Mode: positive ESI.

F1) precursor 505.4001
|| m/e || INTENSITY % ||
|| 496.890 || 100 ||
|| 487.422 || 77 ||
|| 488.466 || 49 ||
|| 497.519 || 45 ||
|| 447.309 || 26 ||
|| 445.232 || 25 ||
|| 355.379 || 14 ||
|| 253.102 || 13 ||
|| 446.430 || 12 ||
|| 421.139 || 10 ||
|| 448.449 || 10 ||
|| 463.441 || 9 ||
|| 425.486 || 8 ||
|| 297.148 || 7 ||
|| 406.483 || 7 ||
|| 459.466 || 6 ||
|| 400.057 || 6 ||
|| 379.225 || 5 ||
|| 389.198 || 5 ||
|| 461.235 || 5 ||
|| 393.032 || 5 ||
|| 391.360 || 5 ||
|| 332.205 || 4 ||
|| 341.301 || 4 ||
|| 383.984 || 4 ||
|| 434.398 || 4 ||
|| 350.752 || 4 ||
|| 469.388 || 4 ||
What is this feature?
Ion formula probably C30H53N2O4+. A better scan would help confirm this. RT 28.5 min.

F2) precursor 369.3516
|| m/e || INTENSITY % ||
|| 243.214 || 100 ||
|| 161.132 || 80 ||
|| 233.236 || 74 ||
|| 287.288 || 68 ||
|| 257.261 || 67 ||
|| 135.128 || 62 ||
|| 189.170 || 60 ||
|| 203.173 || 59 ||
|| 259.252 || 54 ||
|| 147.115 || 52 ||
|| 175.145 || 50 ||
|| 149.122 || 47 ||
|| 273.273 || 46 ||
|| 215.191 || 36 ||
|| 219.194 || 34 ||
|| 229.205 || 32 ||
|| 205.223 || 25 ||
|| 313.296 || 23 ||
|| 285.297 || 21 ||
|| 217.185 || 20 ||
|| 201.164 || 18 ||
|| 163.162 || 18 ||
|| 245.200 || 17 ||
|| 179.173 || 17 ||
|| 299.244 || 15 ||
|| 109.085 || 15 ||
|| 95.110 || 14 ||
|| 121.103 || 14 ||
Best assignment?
Ion formula probably C27H45+. A better scan would help confirm this. Some main peaks are unassigned, so the spectrum may be mixed. RT 29.1 min.

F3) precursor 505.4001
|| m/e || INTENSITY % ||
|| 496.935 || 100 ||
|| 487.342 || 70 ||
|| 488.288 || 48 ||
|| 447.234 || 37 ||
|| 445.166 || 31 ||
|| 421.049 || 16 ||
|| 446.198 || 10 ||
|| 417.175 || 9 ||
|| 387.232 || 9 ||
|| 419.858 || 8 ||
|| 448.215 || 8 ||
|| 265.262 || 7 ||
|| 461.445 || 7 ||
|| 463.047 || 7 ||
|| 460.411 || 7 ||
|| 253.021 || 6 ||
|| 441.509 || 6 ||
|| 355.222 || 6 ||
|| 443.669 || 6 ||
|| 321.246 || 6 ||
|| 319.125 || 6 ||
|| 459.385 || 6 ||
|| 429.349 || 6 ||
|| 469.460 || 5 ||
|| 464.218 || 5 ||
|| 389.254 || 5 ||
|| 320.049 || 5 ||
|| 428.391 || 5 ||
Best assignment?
Ion formula probably C30H53N2O4+. A better scan would help confirm this. RT 28.6 min.

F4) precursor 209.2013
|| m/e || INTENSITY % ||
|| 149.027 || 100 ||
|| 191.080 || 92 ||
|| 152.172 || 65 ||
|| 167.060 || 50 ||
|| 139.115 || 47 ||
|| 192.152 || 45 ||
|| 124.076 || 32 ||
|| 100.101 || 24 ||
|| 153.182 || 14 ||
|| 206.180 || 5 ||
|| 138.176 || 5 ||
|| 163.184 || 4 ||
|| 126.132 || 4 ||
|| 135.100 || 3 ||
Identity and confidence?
Composition C13H25N2+; not identified further. A better scan would help confirm this. RT 29.0 min.

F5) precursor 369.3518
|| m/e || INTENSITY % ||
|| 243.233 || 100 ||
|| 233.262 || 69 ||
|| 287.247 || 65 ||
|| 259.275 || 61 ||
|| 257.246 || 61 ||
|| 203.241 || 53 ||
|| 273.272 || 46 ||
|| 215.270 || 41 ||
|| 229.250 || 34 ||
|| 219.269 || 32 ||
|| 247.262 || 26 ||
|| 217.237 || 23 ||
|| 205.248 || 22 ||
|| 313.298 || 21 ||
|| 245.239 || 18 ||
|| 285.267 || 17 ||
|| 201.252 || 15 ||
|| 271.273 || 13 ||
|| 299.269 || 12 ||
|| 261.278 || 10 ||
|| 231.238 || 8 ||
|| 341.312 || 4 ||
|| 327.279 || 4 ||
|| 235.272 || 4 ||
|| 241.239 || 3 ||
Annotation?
Composition C27H45+; not identified further. A better scan would help confirm this. Some main peaks are unassigned, so the spectrum may be mixed. RT 28.2 min.

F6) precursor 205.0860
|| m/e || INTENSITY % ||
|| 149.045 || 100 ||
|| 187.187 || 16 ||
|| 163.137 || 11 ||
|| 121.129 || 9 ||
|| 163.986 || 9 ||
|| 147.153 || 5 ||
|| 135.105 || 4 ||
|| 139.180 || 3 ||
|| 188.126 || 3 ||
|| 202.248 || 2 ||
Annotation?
Ion formula probably C12H13O3+. A better scan would help confirm this. Some main peaks are unassigned, so the spectrum may be mixed. RT 28.7 min.

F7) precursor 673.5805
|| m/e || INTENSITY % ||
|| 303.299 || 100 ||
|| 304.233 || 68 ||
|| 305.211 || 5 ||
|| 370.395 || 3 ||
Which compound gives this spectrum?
Composition C45H76NaO2+; not identified further. The selected precursor is its M+2 isotope peak. RT 28.3 min.

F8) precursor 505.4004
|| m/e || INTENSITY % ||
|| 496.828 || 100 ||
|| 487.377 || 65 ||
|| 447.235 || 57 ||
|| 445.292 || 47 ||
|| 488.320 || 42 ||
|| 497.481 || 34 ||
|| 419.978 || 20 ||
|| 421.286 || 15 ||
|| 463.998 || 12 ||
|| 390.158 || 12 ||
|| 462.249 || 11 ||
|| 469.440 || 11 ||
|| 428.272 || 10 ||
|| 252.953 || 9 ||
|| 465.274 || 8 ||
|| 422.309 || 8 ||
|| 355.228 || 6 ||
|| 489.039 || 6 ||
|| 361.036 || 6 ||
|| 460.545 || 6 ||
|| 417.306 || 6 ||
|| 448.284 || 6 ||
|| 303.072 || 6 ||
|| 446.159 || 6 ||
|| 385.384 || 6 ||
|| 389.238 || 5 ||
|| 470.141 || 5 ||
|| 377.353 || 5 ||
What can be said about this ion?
Ion formula probably C30H53N2O4+. A better scan would help confirm this. Some main peaks are unassigned, so the spectrum may be mixed. RT 28.8 min.

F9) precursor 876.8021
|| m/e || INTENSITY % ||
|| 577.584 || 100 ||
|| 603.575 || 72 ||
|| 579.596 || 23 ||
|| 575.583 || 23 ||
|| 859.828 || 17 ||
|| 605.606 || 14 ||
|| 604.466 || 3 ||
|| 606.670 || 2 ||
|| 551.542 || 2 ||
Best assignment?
Composition C55H106NO6+; not identified further. A better scan would help confirm this. RT 28.2 min.

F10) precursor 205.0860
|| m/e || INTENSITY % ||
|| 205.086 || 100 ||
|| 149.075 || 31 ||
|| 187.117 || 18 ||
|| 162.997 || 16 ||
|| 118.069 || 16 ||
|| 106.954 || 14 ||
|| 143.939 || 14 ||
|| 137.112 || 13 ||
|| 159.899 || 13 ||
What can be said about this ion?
Ion formula probably C12H13O3+. A better scan would help confirm this. RT 28.5 min.

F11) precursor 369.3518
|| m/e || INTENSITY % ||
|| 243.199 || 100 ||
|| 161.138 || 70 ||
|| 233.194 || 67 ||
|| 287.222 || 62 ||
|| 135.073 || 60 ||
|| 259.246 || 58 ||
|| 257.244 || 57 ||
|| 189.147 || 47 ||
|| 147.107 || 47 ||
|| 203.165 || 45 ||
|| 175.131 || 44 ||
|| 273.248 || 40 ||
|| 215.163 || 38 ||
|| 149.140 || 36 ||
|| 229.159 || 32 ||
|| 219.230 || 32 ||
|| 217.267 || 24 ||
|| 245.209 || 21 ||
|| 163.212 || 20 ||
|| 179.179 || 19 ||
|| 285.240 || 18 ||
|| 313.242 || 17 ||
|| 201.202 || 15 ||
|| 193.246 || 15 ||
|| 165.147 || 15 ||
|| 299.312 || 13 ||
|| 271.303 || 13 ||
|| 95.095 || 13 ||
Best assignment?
Composition C27H45+; not identified further. A better scan would help confirm this. Some main peaks are unassigned, so the spectrum may be mixed. RT 28.5 min.

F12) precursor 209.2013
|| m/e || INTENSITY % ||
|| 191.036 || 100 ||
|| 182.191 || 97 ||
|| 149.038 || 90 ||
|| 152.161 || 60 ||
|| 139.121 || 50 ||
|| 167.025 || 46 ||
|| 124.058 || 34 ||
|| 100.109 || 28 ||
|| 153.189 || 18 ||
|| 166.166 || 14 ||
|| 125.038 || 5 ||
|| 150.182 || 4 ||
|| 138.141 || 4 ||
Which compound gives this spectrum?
Composition C13H25N2+; not identified further. A better scan would help confirm this. RT 28.6 min.

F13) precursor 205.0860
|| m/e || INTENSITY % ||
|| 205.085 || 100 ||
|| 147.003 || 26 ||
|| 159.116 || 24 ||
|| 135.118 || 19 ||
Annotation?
Ion formula probably C12H13O3+. A better scan would help confirm this. RT 28.7 min.

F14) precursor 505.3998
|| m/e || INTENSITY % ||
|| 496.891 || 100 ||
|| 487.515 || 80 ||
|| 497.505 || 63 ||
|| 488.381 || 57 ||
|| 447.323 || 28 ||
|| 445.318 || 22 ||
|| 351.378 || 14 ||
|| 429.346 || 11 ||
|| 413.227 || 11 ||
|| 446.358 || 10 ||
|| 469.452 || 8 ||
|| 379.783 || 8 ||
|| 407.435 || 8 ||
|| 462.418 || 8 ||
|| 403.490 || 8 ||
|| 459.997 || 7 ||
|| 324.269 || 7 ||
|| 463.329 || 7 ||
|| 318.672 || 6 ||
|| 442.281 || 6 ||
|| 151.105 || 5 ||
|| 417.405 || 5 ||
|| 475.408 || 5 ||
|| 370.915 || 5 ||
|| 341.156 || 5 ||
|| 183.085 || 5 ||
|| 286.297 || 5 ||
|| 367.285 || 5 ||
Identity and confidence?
Ion formula probably C30H53N2O4+. A better scan would help confirm this. RT 28.3 min.

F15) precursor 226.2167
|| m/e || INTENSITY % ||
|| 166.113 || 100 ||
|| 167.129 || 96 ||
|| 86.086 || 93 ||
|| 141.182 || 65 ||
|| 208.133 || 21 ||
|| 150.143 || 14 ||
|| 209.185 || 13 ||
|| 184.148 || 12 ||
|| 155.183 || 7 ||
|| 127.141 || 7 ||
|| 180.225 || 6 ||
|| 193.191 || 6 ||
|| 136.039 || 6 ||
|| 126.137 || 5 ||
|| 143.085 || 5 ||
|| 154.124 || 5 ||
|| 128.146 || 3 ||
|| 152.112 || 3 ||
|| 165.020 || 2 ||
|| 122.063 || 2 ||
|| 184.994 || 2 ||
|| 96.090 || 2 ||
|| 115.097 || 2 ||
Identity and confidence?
Ion formula probably C14H28NO+. A better scan would help confirm this. RT 28.9 min.

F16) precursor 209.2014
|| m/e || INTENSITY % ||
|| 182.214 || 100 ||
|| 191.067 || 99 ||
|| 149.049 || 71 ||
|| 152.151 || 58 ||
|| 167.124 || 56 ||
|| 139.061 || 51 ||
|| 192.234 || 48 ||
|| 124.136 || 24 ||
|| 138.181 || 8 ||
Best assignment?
Composition C13H25N2+; not identified further. A better scan would help confirm this. RT 28.8 min.

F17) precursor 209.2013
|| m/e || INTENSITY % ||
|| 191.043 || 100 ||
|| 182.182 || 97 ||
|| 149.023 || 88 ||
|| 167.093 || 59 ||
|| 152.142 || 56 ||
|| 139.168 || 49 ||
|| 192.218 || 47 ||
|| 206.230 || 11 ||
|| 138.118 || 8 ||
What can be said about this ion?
Composition C13H25N2+; not identified further. A better scan would help confirm this. RT 28.4 min.

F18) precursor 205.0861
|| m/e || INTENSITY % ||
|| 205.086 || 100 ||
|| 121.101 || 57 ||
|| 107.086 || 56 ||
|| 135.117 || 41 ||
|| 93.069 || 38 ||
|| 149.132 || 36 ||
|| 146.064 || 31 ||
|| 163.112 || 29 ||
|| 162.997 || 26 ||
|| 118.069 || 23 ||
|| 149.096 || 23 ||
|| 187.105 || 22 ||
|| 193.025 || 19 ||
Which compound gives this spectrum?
Ion formula probably C12H13O3+. RT 28.9 min.

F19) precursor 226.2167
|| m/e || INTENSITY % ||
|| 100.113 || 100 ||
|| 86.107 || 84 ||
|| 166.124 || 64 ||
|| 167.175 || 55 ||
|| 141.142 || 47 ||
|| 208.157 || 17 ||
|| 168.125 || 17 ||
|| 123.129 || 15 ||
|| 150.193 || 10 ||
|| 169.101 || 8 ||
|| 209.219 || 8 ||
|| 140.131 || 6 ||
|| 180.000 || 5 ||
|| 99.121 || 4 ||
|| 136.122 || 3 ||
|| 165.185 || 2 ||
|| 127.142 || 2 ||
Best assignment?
Ion formula probably C14H28NO+. A better scan would help confirm this. RT 28.4 min.

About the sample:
Organism: Homo sapiens
MS platform: LTQ Velos ETD
Method: lipidomics LC-MS/MS positive mode
Material: cerebrospinal fluid
Clinical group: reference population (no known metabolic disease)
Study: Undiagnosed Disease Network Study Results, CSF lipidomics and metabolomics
